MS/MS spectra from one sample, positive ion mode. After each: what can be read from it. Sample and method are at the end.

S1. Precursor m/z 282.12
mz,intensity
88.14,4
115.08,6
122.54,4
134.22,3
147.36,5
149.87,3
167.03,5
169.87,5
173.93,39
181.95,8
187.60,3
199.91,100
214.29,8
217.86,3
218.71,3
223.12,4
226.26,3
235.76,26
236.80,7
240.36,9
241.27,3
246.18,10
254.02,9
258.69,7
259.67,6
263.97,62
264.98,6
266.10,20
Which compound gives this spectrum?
Ion formula probably C10H20NO8+. This spectrum alone may not be enough to confirm it. Retention 1367 s. Collision energy 35.

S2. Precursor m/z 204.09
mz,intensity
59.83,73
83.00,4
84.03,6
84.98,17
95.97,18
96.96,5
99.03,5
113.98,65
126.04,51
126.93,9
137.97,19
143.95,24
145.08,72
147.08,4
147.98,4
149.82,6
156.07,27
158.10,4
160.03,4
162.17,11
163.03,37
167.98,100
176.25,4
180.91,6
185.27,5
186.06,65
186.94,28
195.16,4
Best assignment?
Ion formula probably C8H14NO5+. This spectrum alone may not be enough to confirm it. Retention 1245 s. Collision energy 35.

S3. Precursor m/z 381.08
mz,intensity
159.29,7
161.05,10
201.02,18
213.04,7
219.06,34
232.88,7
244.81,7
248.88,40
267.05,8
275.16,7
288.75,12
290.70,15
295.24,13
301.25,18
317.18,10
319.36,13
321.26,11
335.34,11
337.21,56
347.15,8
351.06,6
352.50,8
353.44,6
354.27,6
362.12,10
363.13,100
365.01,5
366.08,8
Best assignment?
Ion formula probably C12H22KO11+. Another ion of the same compound would help confirm this. The spectrum may be mixed. Retention 1370 s. Collision energy 35.

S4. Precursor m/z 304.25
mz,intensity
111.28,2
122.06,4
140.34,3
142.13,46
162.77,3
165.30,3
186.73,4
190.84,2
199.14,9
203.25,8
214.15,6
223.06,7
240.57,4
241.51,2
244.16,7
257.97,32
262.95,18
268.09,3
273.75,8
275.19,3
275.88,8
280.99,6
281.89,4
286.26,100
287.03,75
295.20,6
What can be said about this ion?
Ion formula probably C16H34NO4+. This spectrum alone may not be enough to confirm it. Retention 1410 s. Collision energy 35.

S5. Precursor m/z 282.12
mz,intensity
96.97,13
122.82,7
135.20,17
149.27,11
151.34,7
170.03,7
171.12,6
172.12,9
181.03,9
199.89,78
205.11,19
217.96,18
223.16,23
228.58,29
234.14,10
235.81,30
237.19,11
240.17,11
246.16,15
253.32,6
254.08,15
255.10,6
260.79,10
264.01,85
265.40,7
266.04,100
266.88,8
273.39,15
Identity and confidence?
Ion formula probably C11H16N5O4+. This spectrum alone may not be enough to confirm it. Retention 1341 s. Collision energy 35.

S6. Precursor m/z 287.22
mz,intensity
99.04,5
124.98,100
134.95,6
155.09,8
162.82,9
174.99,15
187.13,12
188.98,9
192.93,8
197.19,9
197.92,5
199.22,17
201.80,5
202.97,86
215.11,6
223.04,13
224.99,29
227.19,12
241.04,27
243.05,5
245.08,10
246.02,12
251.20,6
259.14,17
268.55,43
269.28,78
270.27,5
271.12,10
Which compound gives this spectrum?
Ion formula probably C16H31O4+. This spectrum alone may not be enough to confirm it. Retention 1292 s. Collision energy 35.

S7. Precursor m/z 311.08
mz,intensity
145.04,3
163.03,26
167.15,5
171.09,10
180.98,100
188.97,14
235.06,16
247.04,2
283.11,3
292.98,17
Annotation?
Ion formula probably C12H15N4O4S+. This spectrum alone may not be enough to confirm it. Retention 1357 s. Collision energy 35.

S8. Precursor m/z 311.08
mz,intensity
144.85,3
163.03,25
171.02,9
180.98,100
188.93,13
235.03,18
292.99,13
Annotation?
Ion formula probably C12H15N4O4S+. This spectrum alone may not be enough to confirm it. Retention 1271 s. Collision energy 35.

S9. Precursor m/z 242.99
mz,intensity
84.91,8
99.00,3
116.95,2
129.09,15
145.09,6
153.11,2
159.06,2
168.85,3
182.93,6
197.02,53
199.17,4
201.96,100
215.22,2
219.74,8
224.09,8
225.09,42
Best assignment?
Ion formula probably C7H8KO7+. Another ion of the same compound would help confirm this. Retention 1258 s. Collision energy 35.

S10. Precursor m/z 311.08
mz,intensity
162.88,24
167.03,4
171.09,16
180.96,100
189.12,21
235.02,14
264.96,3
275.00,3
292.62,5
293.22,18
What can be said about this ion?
Ion formula probably C12H15N4O4S+. This spectrum alone may not be enough to confirm it. Retention 1323 s. Collision energy 35.

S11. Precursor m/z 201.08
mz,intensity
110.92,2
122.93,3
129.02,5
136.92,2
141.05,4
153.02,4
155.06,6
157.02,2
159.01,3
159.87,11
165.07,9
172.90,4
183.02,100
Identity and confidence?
Ion formula probably C9H13O5+. This spectrum alone may not be enough to confirm it. Retention 1302 s. Collision energy 35.

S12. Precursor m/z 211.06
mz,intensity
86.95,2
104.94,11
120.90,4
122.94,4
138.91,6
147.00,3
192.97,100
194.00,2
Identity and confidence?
Ion formula probably C7H15O5S+. This spectrum alone may not be enough to confirm it. Retention 1324 s. Collision energy 35.

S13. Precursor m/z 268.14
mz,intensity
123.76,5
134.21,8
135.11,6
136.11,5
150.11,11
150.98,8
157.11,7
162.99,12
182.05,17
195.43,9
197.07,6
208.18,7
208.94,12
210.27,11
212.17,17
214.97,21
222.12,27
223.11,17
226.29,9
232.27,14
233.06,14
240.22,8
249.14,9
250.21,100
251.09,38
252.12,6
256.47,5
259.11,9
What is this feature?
Ion formula probably C14H22NO2S+. This spectrum alone may not be enough to confirm it. The spectrum may be mixed. Retention 1423 s. Collision energy 35.

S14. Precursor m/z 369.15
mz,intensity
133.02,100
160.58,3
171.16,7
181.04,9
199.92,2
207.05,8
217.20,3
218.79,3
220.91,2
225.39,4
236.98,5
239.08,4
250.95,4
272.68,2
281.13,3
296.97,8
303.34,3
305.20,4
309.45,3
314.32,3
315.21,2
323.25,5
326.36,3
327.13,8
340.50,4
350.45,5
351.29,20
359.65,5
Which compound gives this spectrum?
Ion formula probably C16H26NaO8+. This spectrum alone may not be enough to confirm it. Retention 1461 s. Collision energy 35.

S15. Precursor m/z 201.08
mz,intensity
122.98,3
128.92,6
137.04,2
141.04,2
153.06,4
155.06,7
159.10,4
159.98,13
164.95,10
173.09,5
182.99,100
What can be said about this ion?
Ion formula probably C9H13O5+. This spectrum alone may not be enough to confirm it. Retention 1352 s. Collision energy 35.

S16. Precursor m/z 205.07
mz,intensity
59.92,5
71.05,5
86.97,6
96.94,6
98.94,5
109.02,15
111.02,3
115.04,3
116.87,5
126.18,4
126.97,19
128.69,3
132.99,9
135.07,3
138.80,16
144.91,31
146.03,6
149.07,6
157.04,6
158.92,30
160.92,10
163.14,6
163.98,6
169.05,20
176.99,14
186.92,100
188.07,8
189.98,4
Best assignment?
Ion formula probably C8H13O6+. This spectrum alone may not be enough to confirm it. Retention 1408 s. Collision energy 35.

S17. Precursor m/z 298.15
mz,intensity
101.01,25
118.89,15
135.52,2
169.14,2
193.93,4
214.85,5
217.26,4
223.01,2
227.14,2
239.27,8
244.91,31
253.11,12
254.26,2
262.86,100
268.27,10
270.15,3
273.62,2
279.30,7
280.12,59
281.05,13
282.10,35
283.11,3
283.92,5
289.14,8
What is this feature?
Ion formula probably C11H24NO8+. This spectrum alone may not be enough to confirm it. Retention 1423 s. Collision energy 35.

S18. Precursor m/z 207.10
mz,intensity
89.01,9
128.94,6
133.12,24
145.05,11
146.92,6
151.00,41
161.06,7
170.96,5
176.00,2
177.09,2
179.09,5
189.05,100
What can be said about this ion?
Ion formula probably C10H16NaO3+. This spectrum alone may not be enough to confirm it. The spectrum may be mixed. Retention 1336 s. Collision energy 35.

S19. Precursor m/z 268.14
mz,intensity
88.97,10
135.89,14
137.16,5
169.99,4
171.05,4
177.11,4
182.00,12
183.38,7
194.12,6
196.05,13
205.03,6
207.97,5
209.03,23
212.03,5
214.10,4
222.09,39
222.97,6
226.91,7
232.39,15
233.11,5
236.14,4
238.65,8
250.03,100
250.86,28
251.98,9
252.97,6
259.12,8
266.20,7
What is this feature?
Ion formula probably C10H22NO7+. This spectrum alone may not be enough to confirm it. Retention 1379 s. Collision energy 35.

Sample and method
Listed for the study as a whole: Petroselinum crispum, blank sample
MS platform: LTQ-FT (Thermo Fisher Scientific)
Sample: treatment: greenhouse grown, 15N labeled; organism: Petroselinum crispum; tissue: shoot; cultivar: Paramount
Data set: LC-MS analysis of parsley
